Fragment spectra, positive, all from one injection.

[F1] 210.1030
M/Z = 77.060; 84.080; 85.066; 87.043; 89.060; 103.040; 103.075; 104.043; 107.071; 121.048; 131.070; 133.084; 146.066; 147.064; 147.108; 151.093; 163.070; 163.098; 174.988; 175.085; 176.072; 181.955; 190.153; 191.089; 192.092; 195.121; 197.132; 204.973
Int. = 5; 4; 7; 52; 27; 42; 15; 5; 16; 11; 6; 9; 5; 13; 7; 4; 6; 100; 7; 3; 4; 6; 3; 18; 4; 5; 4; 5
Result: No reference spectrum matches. No confident formula. Retention 1.0 min.

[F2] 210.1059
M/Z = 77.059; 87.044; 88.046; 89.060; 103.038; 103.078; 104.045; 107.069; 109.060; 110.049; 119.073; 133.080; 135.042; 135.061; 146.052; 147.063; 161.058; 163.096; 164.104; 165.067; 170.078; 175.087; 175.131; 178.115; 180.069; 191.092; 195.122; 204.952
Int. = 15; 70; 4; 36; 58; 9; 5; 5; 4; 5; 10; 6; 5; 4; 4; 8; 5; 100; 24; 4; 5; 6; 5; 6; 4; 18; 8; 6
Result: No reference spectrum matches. No confident formula. Low-mass fragments fit 103.038 C4H7O3+, 77.059 C3H9O2+. Retention 0.9 min.

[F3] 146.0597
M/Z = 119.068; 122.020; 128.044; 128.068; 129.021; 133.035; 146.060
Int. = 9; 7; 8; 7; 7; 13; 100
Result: Ion formula probably C9H8NO+. A better scan would help confirm this. Retention 0.9 min.

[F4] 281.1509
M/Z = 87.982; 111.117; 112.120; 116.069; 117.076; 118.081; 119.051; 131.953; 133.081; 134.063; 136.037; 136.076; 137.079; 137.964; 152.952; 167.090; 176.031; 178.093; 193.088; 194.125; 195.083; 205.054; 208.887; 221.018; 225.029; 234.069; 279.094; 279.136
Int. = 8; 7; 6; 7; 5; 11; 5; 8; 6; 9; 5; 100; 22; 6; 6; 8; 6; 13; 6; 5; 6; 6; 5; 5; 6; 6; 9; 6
label = -; C8H15+; -; -; -; -; -; -; -; -; -; C8H10NO+; -; -; -; -; -; -; -; -; -; -; -; -; -; -; -; -
Result: C14H21N2O4+; most likely C14H20N2O4 as [M+H]+. No structure assigned. A better scan would help confirm this. Confidence 0.88. Retention 1.2 min.
Structure candidates for C14H20N2O4 [M+H]+, most likely first: Tyrosyl-Valine, CC(C)C(NC(=O)C(N)Cc1ccc(O)cc1)C(=O)O: 0.08 | CCCC(NC(=O)C(N)Cc1ccc(O)cc1)C(=O)O (in silico): 0.05 | none of these: 0.87

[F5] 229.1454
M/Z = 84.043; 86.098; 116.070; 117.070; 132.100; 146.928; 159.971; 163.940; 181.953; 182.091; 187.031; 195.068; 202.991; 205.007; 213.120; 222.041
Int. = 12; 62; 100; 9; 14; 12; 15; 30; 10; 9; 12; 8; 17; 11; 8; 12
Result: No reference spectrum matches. No confident formula. Retention 1.5 min.

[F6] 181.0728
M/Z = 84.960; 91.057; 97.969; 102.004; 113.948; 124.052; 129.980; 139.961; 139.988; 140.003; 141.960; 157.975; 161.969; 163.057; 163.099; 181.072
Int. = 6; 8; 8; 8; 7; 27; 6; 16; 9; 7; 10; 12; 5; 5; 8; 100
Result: Ion formula C7H9N4O2+; adduct and structure open. A better scan would help confirm this. Retention 1.6 min.

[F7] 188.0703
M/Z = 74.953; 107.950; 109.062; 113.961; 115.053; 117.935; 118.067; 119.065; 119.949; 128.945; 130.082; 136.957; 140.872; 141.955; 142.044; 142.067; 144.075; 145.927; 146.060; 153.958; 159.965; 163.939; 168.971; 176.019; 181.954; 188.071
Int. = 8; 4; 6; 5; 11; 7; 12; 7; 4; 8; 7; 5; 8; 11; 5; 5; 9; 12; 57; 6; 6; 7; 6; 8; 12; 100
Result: Ion formula C11H10NO2+; adduct and structure open. Retention 1.4 min.

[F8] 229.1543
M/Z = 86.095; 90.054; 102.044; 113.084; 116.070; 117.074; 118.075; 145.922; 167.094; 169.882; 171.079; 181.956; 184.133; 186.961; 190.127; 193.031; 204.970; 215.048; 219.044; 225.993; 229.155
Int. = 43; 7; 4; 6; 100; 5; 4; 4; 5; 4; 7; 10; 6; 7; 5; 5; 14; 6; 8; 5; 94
label = -; C3H8NO2+; -; -; C5H10NO2+; -; -; -; -; -; -; -; C10H18NO2+ (CH3NO lost); -; -; -; -; -; -; -; C11H21N2O3+ precursor
Result: C11H21N2O3+; most likely C11H20N2O3 as [M+H]+. No structure assigned. Likely class: Carboxylic acids and derivatives. A better scan would help confirm this. Confidence 0.93. Retention 1.6 min.
Structure candidates for C11H20N2O3 [M+H]+, most likely first: H-Ile-Pro-OH, CCC(C)C(N)C(=O)N1CCCC1C(=O)O: 0.09 | Leucylproline, CC(C)CC(N)C(=O)N1CCCC1C(=O)O: 0.07 | none of these: 0.84

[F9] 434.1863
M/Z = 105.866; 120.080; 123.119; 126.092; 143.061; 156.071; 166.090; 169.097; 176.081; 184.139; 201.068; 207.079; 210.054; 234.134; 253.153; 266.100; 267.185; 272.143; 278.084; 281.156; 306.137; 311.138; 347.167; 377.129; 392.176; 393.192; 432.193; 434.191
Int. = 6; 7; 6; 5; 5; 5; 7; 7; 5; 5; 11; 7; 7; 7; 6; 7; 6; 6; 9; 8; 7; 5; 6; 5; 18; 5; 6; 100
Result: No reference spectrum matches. No confident formula. Losses from the precursor: C2H2O to 392.176. Low-mass fragments fit 126.092 C7H12NO+, 120.080 C8H10N+. Possible markers: 120.080 (phenylalanine immonium). Retention 0.7 min.

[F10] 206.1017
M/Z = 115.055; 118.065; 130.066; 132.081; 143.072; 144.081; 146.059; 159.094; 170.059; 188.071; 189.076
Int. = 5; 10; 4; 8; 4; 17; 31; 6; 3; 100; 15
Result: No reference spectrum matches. No confident formula. Low-mass fragments fit 144.081 C10H10N+, 132.081 C9H10N+, 118.065 C8H8N+. Retention 1.4 min.

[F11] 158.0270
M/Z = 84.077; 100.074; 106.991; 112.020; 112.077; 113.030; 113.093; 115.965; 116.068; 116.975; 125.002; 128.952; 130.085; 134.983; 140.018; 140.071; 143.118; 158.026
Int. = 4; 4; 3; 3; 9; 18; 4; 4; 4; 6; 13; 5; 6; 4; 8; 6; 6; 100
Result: Ion formula probably C6H8NO2S+. Retention 0.8 min.

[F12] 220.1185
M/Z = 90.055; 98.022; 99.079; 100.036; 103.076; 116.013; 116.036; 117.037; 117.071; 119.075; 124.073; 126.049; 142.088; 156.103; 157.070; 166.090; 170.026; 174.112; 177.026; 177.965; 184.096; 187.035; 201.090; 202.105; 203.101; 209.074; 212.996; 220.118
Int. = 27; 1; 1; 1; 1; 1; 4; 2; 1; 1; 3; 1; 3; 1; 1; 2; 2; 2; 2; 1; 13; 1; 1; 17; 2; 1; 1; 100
label = C3H8NO2+; -; -; -; -; -; -; -; -; -; -; -; -; -; -; -; -; C8H16NO3+ (CH2O2 lost); -; -; C9H14NO3+ (2 H2O lost); -; -; -; -; -; -; C9H18NO5+ precursor
Result: Likely pantothenic acid, CC(C)(CO)C(O)C(=O)NCCC(=O)O (C9H17NO5, [M+H]+). Likely class: Organooxygen compounds. A better scan would help confirm this. Confidence 0.87. Retention 0.9 min.
Structure candidates for C9H17NO5 [M+H]+, most likely first: pantothenic acid, CC(C)(CO)C(O)C(=O)NCCC(=O)O: 0.87 | none of these: 0.13

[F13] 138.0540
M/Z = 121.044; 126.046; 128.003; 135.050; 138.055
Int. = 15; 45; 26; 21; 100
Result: Ion formula probably C7H8NO2+. A better scan would help confirm this. Retention 0.9 min.

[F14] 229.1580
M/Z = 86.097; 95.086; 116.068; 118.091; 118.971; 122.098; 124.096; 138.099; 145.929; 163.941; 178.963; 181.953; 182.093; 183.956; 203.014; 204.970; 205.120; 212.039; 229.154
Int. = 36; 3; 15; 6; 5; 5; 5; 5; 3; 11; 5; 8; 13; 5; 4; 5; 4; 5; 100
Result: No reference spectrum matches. No confident formula. Low-mass fragments fit 95.086 C7H11+. Retention 1.4 min.

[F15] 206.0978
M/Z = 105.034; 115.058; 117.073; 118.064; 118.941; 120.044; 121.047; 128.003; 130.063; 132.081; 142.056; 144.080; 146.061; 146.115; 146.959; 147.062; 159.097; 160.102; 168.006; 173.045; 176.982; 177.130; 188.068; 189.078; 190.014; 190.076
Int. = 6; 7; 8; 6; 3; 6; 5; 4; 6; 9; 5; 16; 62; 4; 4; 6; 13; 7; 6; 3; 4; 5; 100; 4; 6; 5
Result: Ion formula probably C15H12N+. Possibly formed in the source. Some main peaks are unassigned, so the spectrum may be mixed. Retention 1.4 min.

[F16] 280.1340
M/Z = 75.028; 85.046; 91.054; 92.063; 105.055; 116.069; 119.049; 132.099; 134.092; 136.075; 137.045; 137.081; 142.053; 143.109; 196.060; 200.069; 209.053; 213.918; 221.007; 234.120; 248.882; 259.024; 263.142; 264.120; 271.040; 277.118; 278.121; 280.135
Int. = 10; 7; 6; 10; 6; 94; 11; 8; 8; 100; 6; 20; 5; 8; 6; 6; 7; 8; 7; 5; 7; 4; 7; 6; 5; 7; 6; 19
label = -; -; C7H7+; -; -; C5H10NO2+; C8H7O+; -; -; C8H10NO+; -; -; -; -; -; C12H10NO2+ (C6H8 lost); -; -; -; -; -; -; -; -; -; -; -; C18H18NO2+ precursor
Result: C18H18NO2+; most likely C18H17NO2 as [M+H]+. No structure assigned. A better scan would help confirm this. Confidence 0.75. Retention 1.3 min.

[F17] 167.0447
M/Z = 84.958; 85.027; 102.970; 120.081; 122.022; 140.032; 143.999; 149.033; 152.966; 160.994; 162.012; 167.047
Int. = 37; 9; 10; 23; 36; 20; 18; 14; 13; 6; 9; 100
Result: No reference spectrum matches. No confident formula. Losses from the precursor: H2O to 149.033. Retention 1.1 min.

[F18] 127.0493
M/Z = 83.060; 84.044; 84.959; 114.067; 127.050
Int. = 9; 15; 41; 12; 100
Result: Ion formula probably C5H7N2O2+. A better scan would help confirm this. Retention 0.7 min.

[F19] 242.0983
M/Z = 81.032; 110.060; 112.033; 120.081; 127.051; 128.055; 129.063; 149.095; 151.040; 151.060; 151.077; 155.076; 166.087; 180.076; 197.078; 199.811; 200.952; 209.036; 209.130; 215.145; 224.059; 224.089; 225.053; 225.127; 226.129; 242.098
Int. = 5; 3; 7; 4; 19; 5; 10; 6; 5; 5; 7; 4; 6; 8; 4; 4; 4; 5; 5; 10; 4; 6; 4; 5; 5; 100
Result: Ion formula C9H17NNaO5+; adduct and structure open. Another ion of the same compound would help confirm this. Retention 0.8 min.

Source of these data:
Sample origin: Homo sapiens
Mass spectrometer: maXis impact HD
Sample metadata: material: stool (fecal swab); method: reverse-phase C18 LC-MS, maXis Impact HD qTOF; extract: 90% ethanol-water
Project: American Gut Phase 1 - Metabolomics
Accession: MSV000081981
